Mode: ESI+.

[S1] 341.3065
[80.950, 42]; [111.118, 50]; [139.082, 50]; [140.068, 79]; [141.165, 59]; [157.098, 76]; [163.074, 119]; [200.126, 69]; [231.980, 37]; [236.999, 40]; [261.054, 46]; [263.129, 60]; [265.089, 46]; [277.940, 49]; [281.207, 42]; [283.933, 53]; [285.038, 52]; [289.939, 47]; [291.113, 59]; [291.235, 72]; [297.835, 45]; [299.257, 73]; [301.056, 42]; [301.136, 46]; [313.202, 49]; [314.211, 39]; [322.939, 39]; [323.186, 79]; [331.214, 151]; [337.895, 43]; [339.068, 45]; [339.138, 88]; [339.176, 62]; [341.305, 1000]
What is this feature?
Best ion formula, uncertain: C21H41O3+. This ion alone may not settle the call. Eluted at 3.9 min.

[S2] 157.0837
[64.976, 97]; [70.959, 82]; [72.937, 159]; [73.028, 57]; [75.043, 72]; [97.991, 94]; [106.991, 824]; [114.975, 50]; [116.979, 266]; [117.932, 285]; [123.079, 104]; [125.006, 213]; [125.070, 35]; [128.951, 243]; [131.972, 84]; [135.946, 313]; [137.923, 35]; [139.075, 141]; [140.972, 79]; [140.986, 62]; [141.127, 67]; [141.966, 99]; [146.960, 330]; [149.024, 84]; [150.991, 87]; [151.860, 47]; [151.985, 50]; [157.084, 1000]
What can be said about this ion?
Best ion formula, uncertain: C6H14NaO3+. This spectrum alone may not be enough to confirm it. Much of the strong signal is not assigned to this ion. Eluted at 3.2 min.

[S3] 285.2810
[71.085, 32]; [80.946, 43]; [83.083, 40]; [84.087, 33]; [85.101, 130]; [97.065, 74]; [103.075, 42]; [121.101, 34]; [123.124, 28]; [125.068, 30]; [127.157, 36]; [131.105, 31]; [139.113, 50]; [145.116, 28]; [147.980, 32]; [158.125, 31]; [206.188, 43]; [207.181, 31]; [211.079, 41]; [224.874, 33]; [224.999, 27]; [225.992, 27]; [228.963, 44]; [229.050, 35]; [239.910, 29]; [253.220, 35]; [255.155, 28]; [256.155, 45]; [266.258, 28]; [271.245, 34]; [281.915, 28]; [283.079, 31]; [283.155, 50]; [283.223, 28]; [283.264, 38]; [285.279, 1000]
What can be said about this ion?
Best ion formula, uncertain: C18H37O2+. Eluted at 3.6 min.

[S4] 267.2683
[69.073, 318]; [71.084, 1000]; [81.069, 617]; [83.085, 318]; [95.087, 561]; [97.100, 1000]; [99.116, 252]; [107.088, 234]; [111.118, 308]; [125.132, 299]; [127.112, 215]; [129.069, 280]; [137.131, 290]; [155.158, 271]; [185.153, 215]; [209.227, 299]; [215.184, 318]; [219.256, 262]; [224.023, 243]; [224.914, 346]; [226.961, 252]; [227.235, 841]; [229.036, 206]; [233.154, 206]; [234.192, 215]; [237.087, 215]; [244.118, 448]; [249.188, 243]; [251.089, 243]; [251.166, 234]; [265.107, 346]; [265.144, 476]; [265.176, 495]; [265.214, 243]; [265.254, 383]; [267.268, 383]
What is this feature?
Best ion formula, uncertain: C18H35O+. Eluted at 3.4 min.

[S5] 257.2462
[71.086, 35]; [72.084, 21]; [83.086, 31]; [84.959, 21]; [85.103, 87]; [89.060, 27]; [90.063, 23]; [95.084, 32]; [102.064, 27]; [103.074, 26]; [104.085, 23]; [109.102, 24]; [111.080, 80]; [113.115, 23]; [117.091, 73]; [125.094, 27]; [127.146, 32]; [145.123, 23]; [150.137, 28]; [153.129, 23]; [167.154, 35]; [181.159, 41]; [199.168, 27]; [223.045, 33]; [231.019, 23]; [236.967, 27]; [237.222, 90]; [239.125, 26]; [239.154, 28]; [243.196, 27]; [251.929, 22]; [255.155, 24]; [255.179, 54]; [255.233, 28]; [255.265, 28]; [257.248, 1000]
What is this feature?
Best ion formula, uncertain: C16H33O2+. Eluted at 1.7 min.

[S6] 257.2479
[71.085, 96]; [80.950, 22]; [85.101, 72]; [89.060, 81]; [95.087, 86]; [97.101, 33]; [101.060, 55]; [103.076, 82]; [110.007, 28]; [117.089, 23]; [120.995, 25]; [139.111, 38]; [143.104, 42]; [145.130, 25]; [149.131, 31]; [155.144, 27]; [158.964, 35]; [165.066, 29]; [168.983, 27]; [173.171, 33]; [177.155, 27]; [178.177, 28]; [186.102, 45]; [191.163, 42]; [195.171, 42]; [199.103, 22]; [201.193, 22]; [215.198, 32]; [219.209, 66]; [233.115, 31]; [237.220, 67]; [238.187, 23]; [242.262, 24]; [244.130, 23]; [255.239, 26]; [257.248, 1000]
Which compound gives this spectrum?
Best ion formula, uncertain: C16H33O2+. Eluted at 2.6 min.

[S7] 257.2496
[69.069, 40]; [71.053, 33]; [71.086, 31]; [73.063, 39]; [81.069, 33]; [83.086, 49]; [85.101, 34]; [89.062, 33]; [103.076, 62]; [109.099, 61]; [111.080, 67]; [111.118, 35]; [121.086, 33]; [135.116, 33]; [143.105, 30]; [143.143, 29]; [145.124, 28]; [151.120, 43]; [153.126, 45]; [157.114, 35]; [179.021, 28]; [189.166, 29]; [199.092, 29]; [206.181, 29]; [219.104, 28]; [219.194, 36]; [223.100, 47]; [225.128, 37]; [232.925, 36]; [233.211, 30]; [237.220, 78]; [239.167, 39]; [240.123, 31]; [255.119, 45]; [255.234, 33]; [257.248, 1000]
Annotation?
Best ion formula, uncertain: C16H33O2+. Eluted at 3.0 min.

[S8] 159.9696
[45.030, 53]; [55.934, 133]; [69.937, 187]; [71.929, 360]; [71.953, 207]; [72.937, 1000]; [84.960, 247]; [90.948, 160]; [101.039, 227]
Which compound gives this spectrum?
Reads as inorganic or metal-containing ion. (p = 0.80). Eluted at 2.5 min.

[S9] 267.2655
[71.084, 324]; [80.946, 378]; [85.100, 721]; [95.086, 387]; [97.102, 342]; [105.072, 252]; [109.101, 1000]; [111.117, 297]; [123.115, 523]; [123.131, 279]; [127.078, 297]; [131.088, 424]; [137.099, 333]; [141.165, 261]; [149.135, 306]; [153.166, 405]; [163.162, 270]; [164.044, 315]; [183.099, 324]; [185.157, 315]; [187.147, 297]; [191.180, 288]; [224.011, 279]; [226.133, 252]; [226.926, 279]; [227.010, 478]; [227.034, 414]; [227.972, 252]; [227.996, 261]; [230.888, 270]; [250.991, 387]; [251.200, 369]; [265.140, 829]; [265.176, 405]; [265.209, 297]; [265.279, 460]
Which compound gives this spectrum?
Best ion formula, uncertain: C18H35O+. A better scan would help confirm this. Much of the strong signal is not assigned to this ion. Eluted at 3.7 min.

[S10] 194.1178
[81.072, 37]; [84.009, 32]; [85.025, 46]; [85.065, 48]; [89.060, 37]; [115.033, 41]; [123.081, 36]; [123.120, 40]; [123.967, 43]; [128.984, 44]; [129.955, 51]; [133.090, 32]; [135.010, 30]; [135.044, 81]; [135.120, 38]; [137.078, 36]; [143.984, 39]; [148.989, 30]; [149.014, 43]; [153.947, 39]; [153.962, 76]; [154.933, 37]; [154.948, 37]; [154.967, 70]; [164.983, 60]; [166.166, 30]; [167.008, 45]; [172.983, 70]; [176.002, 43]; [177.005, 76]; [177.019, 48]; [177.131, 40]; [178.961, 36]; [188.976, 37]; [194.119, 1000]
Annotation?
Composition C11H16NO2+; not identified further. A better scan would help confirm this. Eluted at 2.1 min.

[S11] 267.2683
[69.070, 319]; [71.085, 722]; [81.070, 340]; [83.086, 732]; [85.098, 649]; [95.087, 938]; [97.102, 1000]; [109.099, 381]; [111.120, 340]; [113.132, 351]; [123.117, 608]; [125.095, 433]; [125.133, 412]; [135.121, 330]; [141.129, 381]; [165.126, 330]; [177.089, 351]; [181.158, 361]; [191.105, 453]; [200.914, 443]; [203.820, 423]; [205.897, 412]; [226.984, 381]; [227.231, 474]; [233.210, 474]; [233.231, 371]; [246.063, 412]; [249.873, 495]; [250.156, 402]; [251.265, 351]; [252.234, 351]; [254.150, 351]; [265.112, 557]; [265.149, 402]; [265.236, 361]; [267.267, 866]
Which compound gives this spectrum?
Composition C18H35O+; not identified further. Eluted at 3.9 min.

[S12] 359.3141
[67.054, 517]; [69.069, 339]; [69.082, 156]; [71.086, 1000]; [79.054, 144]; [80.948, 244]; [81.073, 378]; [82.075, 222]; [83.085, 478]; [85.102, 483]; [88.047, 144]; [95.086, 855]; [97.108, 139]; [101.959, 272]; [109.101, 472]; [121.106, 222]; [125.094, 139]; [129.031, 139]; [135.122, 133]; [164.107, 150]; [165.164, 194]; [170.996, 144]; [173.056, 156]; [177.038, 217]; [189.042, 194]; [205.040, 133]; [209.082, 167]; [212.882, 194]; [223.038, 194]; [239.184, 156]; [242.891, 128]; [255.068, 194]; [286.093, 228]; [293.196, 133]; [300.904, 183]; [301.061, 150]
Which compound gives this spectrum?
Best ion formula, uncertain: C21H43O4+. Much of the strong signal is not assigned to this ion. Eluted at 3.8 min.

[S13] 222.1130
[65.039, 122] "C5H5+"; [67.053, 176]; [69.034, 171] "C4H5O+"; [71.962, 104]; [77.038, 324] "C6H5+"; [78.007, 50]; [79.054, 284] "C6H7+"; [81.070, 95] "C6H9+"; [82.947, 135]; [83.976, 122]; [89.038, 527] "C7H5+"; [90.047, 761] "C7H6+•"; [91.054, 459] "C7H7+"; [92.057, 104]; [93.073, 144]; [95.049, 135] "C6H7O+"; [101.950, 401]; [103.048, 266]; [103.947, 77]; [104.062, 104] "C8H8+•"; [106.044, 117]; [106.944, 131]; [107.021, 45]; [107.049, 1000] "C7H7O+"; [108.053, 117]; [115.945, 95]; [116.062, 171] "C9H8+•"; [117.033, 135] "C8H5O+"; [118.043, 198]; [122.036, 117] "C7H6O2+•"; [123.038, 117]; [135.044, 149] "C8H7O2+"; [170.963, 131]; [172.922, 153]
Best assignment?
Best ion formula, uncertain: C12H16NO3+. (p = 0.81). Eluted at 3.9 min.

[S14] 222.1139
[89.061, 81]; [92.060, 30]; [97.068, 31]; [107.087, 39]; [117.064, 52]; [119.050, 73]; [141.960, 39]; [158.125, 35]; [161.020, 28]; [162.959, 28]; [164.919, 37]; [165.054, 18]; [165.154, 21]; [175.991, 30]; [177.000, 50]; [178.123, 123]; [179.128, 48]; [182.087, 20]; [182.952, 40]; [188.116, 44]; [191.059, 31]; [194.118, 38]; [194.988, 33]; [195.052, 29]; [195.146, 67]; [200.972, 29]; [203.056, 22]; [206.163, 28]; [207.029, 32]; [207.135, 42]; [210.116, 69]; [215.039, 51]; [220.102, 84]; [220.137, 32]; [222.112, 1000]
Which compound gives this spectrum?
Best ion formula, uncertain: C12H16NO3+. A better scan would help confirm this. Eluted at 2.9 min.

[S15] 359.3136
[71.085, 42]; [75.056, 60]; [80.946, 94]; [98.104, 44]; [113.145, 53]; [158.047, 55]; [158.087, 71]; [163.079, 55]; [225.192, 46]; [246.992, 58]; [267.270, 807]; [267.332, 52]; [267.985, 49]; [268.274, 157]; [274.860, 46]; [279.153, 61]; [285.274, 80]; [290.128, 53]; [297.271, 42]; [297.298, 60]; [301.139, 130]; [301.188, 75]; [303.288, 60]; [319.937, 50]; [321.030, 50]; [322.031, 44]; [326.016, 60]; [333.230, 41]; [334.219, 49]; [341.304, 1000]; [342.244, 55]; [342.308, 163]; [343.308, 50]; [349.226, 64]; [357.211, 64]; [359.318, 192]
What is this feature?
Tentatively the lipid MG 18:0 (C21H42O4, [M+H]+). Eluted at 3.0 min.

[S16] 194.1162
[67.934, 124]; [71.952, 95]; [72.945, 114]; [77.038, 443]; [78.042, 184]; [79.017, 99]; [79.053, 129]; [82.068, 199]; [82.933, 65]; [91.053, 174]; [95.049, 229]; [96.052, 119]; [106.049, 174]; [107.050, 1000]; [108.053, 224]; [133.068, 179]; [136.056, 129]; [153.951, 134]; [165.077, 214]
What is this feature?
Best ion formula, uncertain: C11H16NO2+. Eluted at 3.5 min.

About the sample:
Acquired on: impact
Method: RP UPLC C18, Bruker impact II qTOF
Run type: blank
Project: qTOF data for P. camemberti grown with E. coli or P. psychrophila
